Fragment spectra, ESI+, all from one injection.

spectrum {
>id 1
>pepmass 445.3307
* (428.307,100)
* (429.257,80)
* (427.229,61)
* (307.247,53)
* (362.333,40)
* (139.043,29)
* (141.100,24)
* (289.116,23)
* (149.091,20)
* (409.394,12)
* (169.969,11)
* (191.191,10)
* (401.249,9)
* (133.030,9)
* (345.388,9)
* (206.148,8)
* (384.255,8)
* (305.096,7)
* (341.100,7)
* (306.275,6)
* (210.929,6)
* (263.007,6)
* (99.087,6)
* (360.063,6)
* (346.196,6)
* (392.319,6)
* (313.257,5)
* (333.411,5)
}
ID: Likely siloxane background ion. A better scan would help confirm this. Estimated probability 0.93. It comes off at 2535 s.

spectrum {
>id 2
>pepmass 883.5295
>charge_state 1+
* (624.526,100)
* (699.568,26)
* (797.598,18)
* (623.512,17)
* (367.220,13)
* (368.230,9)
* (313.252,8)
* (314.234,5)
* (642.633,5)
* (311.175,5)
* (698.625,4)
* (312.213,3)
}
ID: Probably PI 38:6, C47H79O13P, as [M+H]+. A better scan would help confirm this. Estimated probability 0.90. It comes off at 2543 s.
Assigned peaks: 623.512 = C34H71O9+ | 313.252 = C22H33O+

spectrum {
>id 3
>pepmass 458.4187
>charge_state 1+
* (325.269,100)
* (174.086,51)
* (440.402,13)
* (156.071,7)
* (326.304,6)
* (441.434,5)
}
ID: Ion formula C27H56NO4+; adduct and structure open. A better scan would help confirm this. Much of the strong signal is not assigned to this ion. It comes off at 2486 s.

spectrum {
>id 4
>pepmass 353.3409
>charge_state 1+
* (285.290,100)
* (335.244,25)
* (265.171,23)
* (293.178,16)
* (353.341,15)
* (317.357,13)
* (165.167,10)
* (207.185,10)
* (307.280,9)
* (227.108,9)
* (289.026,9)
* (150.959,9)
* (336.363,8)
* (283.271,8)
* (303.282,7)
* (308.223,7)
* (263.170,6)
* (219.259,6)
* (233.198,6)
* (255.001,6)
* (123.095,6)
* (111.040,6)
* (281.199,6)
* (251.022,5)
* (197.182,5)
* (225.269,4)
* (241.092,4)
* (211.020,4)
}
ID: Ion formula C23H45O2+; adduct and structure open. A better scan would help confirm this. Much of the strong signal is not assigned to this ion. It comes off at 2532 s.

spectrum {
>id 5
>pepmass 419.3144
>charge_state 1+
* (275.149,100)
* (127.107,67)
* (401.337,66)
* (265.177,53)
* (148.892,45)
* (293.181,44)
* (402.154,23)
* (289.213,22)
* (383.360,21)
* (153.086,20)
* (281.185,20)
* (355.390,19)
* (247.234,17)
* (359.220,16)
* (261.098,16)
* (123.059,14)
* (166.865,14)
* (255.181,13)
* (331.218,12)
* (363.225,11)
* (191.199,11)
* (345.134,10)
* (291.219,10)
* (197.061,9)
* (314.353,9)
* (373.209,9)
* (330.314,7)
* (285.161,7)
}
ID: Best ion formula, uncertain: C26H43O4+. Much of the strong signal is not assigned to this ion. It comes off at 2471 s.

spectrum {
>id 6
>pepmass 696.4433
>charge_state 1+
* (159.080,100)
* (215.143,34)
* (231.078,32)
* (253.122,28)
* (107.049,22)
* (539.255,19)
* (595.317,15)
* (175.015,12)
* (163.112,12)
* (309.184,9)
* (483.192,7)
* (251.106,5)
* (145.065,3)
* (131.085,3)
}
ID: Fragments with one fitting formula: 163.112 C11H15O+, 107.049 C7H7O+. It comes off at 2475 s.

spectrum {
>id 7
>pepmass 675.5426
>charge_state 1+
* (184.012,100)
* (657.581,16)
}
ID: Tentatively the lipid SM 32:1;O2 (C37H75N2O6P, [M+H]+). Estimated probability 0.59. It comes off at 2552 s.

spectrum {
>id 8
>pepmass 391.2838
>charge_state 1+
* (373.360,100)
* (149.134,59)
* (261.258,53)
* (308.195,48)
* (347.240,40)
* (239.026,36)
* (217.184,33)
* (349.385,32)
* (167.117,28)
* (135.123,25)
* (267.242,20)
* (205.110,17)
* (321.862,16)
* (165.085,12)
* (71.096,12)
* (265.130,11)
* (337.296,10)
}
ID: Best ion formula, uncertain: C24H39O4+. A better scan would help confirm this. It comes off at 2546 s.

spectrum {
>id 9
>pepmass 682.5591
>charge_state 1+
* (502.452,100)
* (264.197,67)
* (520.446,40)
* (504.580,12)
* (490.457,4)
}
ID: Probably HexCer 34:1;O2, C40H77NO8, as [M+H-H2O]+. A better scan would help confirm this. Estimated probability 0.75. It comes off at 2485 s.
Assigned peaks: 502.452 = C37H58+• | 264.197 = C16H26NO2+

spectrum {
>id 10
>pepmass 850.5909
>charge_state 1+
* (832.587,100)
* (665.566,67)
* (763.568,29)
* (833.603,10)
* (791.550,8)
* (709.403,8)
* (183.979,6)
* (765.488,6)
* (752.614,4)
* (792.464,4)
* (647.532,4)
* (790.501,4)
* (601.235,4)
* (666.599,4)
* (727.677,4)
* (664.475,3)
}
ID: Probably PC 40:6;O, C48H84NO9P, as [M+H]+. A better scan would help confirm this. Estimated probability 0.71. It comes off at 2451 s.
Assigned peaks: 832.587 = C48H83NO8P+ loss of H2O

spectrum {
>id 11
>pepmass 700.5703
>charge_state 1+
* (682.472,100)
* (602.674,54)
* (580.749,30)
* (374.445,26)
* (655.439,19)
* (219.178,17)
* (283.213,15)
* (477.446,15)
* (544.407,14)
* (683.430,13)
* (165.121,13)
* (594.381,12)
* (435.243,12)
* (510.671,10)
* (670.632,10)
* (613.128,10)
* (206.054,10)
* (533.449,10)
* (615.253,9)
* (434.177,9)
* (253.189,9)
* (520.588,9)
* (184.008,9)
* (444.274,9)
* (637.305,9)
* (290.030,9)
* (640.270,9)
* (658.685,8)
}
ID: Ion formula C40H78NO8+; adduct and structure open. A better scan would help confirm this. Much of the strong signal is not assigned to this ion. It comes off at 2502 s.

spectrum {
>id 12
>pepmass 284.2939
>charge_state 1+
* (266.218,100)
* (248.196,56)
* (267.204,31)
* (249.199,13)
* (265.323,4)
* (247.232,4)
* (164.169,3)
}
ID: Best ion formula, uncertain: C18H38NO+. A better scan would help confirm this. Much of the strong signal is not assigned to this ion. It comes off at 2522 s.

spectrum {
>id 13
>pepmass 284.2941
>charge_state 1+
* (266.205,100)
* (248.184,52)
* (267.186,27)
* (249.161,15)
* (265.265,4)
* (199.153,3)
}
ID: Best ion formula, uncertain: C18H38NO+. Much of the strong signal is not assigned to this ion. It comes off at 2455 s.

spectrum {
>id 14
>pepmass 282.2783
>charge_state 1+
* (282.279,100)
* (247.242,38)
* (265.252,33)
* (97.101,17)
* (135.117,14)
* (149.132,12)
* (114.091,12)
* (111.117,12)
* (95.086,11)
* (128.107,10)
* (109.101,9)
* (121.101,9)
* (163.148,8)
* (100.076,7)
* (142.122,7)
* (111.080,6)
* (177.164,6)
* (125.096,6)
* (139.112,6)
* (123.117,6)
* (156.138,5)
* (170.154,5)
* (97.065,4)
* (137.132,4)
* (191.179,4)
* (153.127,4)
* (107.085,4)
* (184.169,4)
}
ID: Tentatively the lipid FA 18:1 amide (C18H35NO, [M+H]+). Estimated probability 0.50. It comes off at 2488 s.
Assigned peaks: 282.279 = precursor | 265.252 = C18H33O+ loss of NH3 | 247.242 = C18H31+ loss of H2O + NH3 | 184.169 = C11H22NO+ loss of C7H14 | 170.154 = C10H20NO+ | 156.138 = C9H18NO+ | 153.127 = C10H17O+ | 149.132 = C11H17+ | 142.122 = C8H16NO+ | 139.112 = C9H15O+ | 137.132 = C10H17+ | 135.117 = C10H15+ | 128.107 = C7H14NO+ | 125.096 = C8H13O+ | 123.117 = C9H15+ | 121.101 = C9H13+ | 114.091 = C6H12NO+ | 111.117 = C8H15+ | 111.080 = C7H11O+ | 109.101 = C8H13+ | 107.085 = C8H11+ | 100.076 = C5H10NO+ | 97.101 = C7H13+ | 97.065 = C6H9O+ | 95.086 = C7H11+

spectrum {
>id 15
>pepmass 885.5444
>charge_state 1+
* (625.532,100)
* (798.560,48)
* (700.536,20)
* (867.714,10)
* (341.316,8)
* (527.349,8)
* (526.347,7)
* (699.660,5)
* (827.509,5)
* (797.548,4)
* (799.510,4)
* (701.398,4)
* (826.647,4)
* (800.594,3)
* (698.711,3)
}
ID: C47H82O13P+; most likely C47H81O13P as [M+H]+. No structure assigned. Likely class: Glycerophospholipids. A better scan would help confirm this. Estimated probability 0.92. It comes off at 2462 s.
Assigned peaks: 827.509 = C44H76O12P+ loss of C3H6O | 799.510 = C43H76O11P+ loss of C4H6O2 | 527.349 = C29H52O6P+

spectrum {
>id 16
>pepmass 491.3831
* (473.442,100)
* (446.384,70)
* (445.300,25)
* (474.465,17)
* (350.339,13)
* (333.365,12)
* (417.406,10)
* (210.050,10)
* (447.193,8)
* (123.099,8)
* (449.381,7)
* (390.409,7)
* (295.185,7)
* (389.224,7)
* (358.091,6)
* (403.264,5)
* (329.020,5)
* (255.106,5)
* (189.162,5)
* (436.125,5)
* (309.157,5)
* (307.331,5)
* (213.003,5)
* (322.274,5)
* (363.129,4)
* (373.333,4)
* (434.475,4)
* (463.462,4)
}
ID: Best ion formula, uncertain: C29H51N2O4+. A better scan would help confirm this. It comes off at 2541 s.

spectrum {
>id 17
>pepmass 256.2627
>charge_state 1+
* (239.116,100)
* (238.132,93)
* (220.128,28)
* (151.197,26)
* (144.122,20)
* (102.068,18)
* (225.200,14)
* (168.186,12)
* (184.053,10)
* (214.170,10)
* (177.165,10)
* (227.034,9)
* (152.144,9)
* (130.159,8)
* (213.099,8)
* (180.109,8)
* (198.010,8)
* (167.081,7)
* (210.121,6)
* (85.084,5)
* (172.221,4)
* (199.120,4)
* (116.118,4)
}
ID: Fragments with one fitting formula: 130.159 C8H20N+. It comes off at 2515 s.

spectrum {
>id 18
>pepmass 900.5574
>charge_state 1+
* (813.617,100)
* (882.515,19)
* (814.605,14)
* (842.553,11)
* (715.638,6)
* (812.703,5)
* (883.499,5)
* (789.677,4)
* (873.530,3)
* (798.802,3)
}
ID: Ion formula C47H83NO13P+; adduct and structure open. Another ion of the same compound would help confirm this. Much of the strong signal is not assigned to this ion. It comes off at 2537 s.

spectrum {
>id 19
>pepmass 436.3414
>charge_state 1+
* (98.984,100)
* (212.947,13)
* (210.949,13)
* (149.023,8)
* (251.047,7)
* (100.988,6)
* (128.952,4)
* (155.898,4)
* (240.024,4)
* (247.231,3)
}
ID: Best ion formula, uncertain: C26H46NO4+. Much of the strong signal is not assigned to this ion. It comes off at 2529 s.

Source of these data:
Organism or sample type: Mus musculus
Mass spectrometer: LTQ Orbitrap Velos
Study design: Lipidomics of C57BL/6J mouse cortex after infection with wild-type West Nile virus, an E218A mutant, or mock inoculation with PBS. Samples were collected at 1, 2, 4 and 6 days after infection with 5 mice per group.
Extract: MPLEx chloroform/methanol, lipid phase
Method: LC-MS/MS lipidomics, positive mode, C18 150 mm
Material: brain cortex
Time: 6 days
Treatment: West Nile virus E218A mutant
Strain: C57BL/6J
Project: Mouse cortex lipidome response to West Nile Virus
